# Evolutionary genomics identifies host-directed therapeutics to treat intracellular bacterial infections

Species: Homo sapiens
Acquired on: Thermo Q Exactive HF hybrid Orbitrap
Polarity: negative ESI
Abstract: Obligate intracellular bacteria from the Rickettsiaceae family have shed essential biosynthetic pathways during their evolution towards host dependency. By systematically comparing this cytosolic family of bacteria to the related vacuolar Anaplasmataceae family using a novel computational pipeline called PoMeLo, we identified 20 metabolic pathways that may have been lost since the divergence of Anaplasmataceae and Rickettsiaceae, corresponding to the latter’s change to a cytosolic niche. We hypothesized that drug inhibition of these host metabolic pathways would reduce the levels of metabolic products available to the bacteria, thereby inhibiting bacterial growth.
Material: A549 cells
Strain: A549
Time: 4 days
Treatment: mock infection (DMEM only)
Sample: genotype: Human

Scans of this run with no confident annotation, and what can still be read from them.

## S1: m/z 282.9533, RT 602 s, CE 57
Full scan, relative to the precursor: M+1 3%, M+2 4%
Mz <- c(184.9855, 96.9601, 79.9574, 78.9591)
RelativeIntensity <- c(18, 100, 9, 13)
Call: Likely inorganic or metal-containing ion.

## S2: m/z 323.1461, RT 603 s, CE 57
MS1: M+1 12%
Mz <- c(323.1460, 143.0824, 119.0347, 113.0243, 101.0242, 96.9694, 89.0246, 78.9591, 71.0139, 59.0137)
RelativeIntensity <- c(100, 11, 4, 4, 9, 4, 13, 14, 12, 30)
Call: Tentatively 5-(beta-galactosyloxy)-lysine, NCC(CCC(N)C(=O)O)OC1OC(CO)C(O)C(O)C1O or a related isomer (C12H24N2O8, [M-H]-).
Candidates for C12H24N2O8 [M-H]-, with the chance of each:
5-(beta-galactosyloxy)-lysine, NCC(CCC(N)C(=O)O)OC1OC(CO)C(O)C(O)C1O: 57%
not listed: 43%
Annotated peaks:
m/z 59.0137 C2H3O2-
m/z 71.0139 C3H3O2-
m/z 89.0246 C3H5O3-
m/z 101.0242 C4H5O3-
m/z 113.0243 C5H5O3-
m/z 119.0347 C4H7O4-
m/z 143.0824 C6H11N2O2-
m/z 323.1460 C12H23N2O8- precursor

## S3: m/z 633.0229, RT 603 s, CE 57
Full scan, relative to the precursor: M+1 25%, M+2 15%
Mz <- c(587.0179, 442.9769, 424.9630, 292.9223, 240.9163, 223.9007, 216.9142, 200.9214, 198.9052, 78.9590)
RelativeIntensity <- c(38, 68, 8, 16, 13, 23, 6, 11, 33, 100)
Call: Likely inorganic or metal-containing ion.
